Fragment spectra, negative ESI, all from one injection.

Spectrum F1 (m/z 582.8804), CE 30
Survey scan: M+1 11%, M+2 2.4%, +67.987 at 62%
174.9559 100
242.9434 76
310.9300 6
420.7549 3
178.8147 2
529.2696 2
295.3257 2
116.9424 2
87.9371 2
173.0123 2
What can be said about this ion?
Likely inorganic or metal-containing ion. Confidence 0.80. RT = 326 s

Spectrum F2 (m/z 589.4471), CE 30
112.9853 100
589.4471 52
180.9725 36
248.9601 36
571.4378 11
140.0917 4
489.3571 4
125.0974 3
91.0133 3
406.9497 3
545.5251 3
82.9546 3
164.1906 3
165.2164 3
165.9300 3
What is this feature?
Ion formula probably C36H61O6-. Another ion of the same compound would help confirm this. Much of the strong signal is not assigned to this ion. The spectrum may be mixed. RT = 327 s

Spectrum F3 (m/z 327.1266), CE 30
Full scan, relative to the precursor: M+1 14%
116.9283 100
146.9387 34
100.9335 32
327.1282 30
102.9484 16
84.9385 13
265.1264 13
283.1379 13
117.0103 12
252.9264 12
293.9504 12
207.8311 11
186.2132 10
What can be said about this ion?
Probably not a sample metabolite as such: iron adduct ion, FeC15H27O4-. Confidence 0.77. RT = 327 s

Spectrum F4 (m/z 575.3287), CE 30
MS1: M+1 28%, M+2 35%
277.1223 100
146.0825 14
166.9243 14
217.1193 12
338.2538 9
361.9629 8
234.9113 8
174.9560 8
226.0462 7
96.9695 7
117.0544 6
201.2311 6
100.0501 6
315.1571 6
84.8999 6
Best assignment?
Ion formula probably C29H52ClN2O5S-. Another ion of the same compound would help confirm this. Confidence 0.63. RT = 326 s.
Peak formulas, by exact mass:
  226.0462 C11H13ClNS-
  217.1193 C9H17N2O4-
  174.9560 C4ClN2O4-
  146.0825 C6H12NO3-
  96.9695 CH2ClO3-

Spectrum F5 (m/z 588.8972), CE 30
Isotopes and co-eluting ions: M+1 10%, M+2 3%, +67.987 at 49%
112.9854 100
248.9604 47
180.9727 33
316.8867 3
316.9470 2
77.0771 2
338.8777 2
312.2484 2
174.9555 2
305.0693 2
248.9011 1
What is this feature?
Likely inorganic or metal-containing ion. Confidence 0.80. RT = 326 s

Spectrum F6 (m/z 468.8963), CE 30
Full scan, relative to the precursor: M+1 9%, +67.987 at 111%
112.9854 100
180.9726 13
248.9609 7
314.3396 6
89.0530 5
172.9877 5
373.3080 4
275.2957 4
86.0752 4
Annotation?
Probably not a sample metabolite as such: salt cluster ion, C7H3O10F6Na3K-. Confidence 0.67. RT = 327 s

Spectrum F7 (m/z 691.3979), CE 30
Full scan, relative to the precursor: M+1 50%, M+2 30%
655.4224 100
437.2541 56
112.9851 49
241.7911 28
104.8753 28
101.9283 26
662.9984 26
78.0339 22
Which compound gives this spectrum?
Composition C39H60ClO8-; not identified further. Another ion of the same compound would help confirm this. Much of the strong signal is not assigned to this ion. RT = 325 s

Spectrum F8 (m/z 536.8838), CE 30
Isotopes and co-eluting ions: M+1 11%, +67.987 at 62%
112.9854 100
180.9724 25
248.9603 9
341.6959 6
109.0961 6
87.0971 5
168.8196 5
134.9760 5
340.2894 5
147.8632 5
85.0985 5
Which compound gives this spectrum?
Likely inorganic or metal-containing ion. Confidence 0.80. RT = 327 s

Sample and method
Organism or sample type: Helicoverpa armigera
MS platform: Thermo Fusion Tribrid Orbitrap
Sample: material: whole larvae; time: early response (0.5-6 h); treatment: artificial diet (control); medium: artificial diet; method: negative mode; sample source: Early
Data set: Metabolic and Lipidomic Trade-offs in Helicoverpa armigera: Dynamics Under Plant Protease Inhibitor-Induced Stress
